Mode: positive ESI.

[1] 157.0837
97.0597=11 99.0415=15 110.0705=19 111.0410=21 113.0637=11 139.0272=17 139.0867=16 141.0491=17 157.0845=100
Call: Tentative composition C6H14NaO3+. This scan alone may not settle the call. RT 0.9 min.

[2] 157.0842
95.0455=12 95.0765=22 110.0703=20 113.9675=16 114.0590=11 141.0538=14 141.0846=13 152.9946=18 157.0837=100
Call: Tentative composition C6H14NaO3+. This scan alone may not settle the call. RT 0.9 min.

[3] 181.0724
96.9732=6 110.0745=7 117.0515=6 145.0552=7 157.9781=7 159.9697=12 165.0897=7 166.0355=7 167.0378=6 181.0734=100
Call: Tentative composition C7H9N4O2+. This scan alone may not settle the call. RT 0.9 min.

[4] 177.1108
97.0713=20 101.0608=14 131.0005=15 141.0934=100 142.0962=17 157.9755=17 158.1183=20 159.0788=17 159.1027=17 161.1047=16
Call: Tentative composition C8H17O4+. This scan alone may not settle the call. RT 0.9 min.

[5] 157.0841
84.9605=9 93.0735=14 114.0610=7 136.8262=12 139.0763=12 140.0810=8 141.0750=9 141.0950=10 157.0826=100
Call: Tentative composition C6H14NaO3+. This scan alone may not settle the call. RT 1.0 min.

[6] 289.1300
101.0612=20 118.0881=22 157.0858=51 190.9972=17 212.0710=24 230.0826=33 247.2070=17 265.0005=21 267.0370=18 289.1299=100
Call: Neutral losses: C5H8O4 to 157.0858. Fragments with one fitting formula: 118.0881 C5H12NO2+. Candidate ion formulas, none certain: C14H17N4O3+ (49% of fragment height). RT 1.0 min.

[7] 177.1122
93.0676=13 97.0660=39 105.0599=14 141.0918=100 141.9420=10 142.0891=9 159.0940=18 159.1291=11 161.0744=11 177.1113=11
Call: Tentative composition C8H17O4+. (p = 0.74). RT 1.0 min.
Peak formulas, by exact mass: 177.1113 C8H17O4+ (precursor) | 141.0918 C8H13O2+ loss of 2 H2O | 97.0660 C6H9O+ loss of C2H8O3
Candidates for C8H16O4 [M+H]+, with the chance of each: 12% 2,3,5,6-tetramethyl-1,4-dioxane-2,5-diol, CC1OC(C)(O)C(C)OC1(C)O | 4% 5,7-dihydroxyoctanoic acid, CC(O)CC(O)CCCC(=O)O (in silico) | 4% 2-(hydroxymethyl)-2,4,5-trimethyloxolane-3,4-diol, CC1OC(C)(CO)C(O)C1(C)O | 80% not listed

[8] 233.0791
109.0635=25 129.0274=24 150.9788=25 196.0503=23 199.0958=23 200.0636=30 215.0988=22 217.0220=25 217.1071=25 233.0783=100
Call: Tentative composition C11H14NaO4+. This ion alone may not settle the call. RT 1.0 min.

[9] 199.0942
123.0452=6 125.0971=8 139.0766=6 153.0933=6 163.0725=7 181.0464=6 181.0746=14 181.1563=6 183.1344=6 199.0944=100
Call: Tentative composition C10H15O4+. This scan alone may not settle the call. RT 1.1 min.

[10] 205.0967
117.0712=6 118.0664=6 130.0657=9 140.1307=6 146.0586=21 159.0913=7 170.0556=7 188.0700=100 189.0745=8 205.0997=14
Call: [M+H]+ of C11H12N2O2; best candidate, uncertain: 2-(1H-indol-3-ylmethylamino)acetic acid, O=C(O)CNCc1c[nH]c2ccccc12. (p = 0.54). RT 1.1 min.
Peak formulas, by exact mass: 188.0700 C11H10NO2+ loss of NH3 | 159.0913 C10H11N2+ loss of CH2O2 | 146.0586 C9H8NO+ loss of C2H5NO | 130.0657 C9H8N+ loss of C2H5NO2 | 118.0664 C8H8N+ loss of C3H5NO2 | 117.0712 C9H9+ loss of C2H4N2O2
Candidates for C11H12N2O2 [M+H]+, with the chance of each: 54% 2-(1H-indol-3-ylmethylamino)acetic acid, O=C(O)CNCc1c[nH]c2ccccc12 | 9% Tryptophan, NC(Cc1c[nH]c2ccccc12)C(=O)O | 37% not listed

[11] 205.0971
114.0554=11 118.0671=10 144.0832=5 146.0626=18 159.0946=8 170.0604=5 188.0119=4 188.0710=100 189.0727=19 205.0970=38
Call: [M+H]+ of C11H12N2O2, probably Tryptophan, NC(Cc1c[nH]c2ccccc12)C(=O)O. (p = 0.80). RT 1.1 min.
Peak formulas, by exact mass: 205.0970 C11H13N2O2+ (precursor) | 188.0710 C11H10NO2+ loss of NH3 | 170.0604 C11H8NO+ loss of H2O + NH3 | 118.0671 C8H8N+ from *c1c[nH]c2ccccc12 | 114.0554 C5H8NO2+ loss of C6H5N
Candidates for C11H12N2O2 [M+H]+, with the chance of each: 80% Tryptophan, NC(Cc1c[nH]c2ccccc12)C(=O)O | 20% not listed

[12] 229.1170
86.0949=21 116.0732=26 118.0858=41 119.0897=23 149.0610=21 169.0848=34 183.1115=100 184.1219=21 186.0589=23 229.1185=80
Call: [M+H]+ of C10H16N2O4; a weak lead is Pyroglutamylvaline, CC(C)C(NC(=O)C1CCC(=O)N1)C(=O)O or something close to it. This scan alone may not settle the call. (p = 0.52). RT 1.2 min.
Peak formulas, by exact mass: 229.1185 C10H17N2O4+ (precursor) | 183.1115 C9H15N2O2+ loss of CH2O2 | 169.0848 C9H13O3+ loss of CH4N2O | 149.0610 C9H9O2+ loss of CH8N2O2 | 118.0858 C5H12NO2+ | 86.0949 C5H12N+
Candidates for C10H16N2O4 [M+H]+, with the chance of each: 35% Pyroglutamylvaline, CC(C)C(NC(=O)C1CCC(=O)N1)C(=O)O | 65% not listed

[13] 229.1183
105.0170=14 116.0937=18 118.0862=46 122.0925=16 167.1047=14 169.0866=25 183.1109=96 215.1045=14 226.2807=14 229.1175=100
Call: Tentative composition C10H17N2O4+. (p = 0.57). RT 1.2 min.
Peak formulas, by exact mass: 229.1175 C10H17N2O4+ (precursor) | 215.1045 C9H15N2O4+ loss of CH2 | 183.1109 C9H15N2O2+ loss of CH2O2 | 169.0866 C9H13O3+ loss of CH4N2O | 118.0862 C5H12NO2+ | 105.0170 C3H5O4+
Candidates for C10H16N2O4 [M+H]+, with the chance of each: 19% Pyroglutamylvaline, CC(C)C(NC(=O)C1CCC(=O)N1)C(=O)O | 81% not listed

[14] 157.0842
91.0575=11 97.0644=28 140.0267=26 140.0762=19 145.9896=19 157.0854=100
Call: The ion is C6H14NaO3+. This ion alone may not settle the call. RT 1.2 min.

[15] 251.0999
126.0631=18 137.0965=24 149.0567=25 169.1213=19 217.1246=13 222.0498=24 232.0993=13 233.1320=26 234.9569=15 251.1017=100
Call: Tentative composition C10H16N2NaO4+. This ion alone may not settle the call. RT 1.2 min.

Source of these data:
Organism or sample type: Homo sapiens
MS platform: maXis
Clinical group: healthy
Time: Week 9
Material: skin swab, lower back
Method: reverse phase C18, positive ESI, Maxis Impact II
Project: Lululemon clothes study
